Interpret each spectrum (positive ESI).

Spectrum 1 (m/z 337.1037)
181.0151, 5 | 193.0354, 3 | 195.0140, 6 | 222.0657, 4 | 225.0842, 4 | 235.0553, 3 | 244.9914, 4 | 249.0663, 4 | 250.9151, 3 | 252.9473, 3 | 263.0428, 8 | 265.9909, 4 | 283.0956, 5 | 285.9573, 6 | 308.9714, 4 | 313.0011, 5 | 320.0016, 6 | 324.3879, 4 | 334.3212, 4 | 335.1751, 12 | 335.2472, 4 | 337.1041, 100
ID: Best ion formula, uncertain: C18H18NaO5+. Another ion of the same compound would help confirm this. Retention time: 158 s.

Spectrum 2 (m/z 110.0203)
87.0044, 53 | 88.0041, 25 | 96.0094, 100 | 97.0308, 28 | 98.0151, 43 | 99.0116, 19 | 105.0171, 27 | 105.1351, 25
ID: Formula: undetermined. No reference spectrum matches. Retention time: 502 s.

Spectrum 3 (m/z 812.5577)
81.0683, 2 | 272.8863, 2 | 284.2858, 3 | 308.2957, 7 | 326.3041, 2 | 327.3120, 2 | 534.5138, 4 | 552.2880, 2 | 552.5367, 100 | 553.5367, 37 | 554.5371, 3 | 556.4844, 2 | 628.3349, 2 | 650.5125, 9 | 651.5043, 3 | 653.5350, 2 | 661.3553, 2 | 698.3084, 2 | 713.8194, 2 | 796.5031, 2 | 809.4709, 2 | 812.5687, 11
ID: C41H83NO12P+; most likely C41H82NO12P as [M+H]+. No structure assigned. Retention time: 587 s.
Annotated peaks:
  308.2957 = C20H38NO+
  552.5367 = C35H70NO3+
  553.5367 = C39H69O+
  650.5125 = C35H73NO7P+
  812.5687 = C41H83NO12P+ precursor

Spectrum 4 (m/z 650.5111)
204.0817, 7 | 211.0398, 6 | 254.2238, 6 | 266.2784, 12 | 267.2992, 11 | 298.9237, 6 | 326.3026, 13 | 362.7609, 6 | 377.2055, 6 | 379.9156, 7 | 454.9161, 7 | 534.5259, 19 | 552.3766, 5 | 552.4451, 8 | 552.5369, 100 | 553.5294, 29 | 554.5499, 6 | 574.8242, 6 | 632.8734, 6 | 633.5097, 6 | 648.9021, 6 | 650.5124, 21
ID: Best ion formula, uncertain: C35H73NO7P+. This scan alone may not settle the call. Retention time: 626 s.
Annotated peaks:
  552.5369 = C35H70NO3+
  554.5499 = C35H72NO3+
  650.5124 = C35H73NO7P+ precursor

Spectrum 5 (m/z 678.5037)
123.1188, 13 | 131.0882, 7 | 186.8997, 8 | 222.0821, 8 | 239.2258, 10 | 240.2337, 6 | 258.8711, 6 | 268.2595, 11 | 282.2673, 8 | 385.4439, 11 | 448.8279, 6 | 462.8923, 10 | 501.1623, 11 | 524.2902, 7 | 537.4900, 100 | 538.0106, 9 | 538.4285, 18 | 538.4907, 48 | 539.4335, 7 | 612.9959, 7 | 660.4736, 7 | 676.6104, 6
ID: Best ion formula, uncertain: C36H73NO8P+. Class: Glycerophospholipids. Retention time: 630 s.
Annotated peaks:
  240.2337 = C15H30NO+
  537.4900 = C34H65O4+

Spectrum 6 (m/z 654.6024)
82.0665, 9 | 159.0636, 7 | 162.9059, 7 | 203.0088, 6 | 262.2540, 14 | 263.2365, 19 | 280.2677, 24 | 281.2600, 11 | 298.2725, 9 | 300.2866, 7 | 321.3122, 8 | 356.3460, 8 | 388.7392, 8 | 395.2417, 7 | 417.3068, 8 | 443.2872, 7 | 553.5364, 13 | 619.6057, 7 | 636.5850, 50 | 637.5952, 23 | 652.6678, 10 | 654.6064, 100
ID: Best ion formula, uncertain: C40H80NO5+. Retention time: 678 s.

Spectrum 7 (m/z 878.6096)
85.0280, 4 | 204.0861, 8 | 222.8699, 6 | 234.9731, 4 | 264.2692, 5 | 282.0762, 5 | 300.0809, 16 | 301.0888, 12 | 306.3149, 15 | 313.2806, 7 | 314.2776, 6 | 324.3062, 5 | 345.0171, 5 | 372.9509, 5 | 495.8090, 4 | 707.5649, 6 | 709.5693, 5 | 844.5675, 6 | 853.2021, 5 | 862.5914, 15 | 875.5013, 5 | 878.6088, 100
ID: Formula: undetermined. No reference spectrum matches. Retention time: 739 s.

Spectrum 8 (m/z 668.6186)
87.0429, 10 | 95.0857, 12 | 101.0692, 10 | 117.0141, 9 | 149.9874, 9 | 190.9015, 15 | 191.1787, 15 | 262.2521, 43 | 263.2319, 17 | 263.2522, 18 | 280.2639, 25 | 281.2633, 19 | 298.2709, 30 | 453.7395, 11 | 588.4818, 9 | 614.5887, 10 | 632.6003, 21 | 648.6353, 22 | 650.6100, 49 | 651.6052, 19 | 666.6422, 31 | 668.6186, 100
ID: A weak lead: Cer 41:1;O4, C41H81NO5, [M+H]+. Retention time: 785 s.

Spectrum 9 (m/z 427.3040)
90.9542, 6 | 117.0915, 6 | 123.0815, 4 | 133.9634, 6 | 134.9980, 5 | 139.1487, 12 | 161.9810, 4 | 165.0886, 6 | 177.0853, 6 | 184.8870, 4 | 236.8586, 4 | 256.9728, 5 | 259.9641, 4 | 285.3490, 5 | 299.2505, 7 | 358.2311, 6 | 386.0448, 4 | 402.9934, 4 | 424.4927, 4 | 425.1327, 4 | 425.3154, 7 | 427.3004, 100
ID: Formula: undetermined. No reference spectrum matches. Retention time: 786 s.

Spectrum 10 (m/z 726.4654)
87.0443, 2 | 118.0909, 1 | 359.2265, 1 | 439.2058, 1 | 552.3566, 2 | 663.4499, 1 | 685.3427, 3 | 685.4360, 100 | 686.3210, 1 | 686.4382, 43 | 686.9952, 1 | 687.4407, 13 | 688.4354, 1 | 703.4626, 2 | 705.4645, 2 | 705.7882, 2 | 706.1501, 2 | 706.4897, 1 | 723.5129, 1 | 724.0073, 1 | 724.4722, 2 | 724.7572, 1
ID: Tentative formulas, best first: C35H68NO14+ (score 0.69, explains 58%). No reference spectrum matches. Retention time: 860 s.

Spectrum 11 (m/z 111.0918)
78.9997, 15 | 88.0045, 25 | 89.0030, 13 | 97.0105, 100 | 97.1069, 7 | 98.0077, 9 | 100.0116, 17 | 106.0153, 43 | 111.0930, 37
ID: Best ion formula, uncertain: C6H11N2+. This spectrum alone may not be enough to confirm it. Much of the strong signal is not assigned to this ion. Retention time: 879 s.

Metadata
MS platform: maXis
Run type: blank
Dataset: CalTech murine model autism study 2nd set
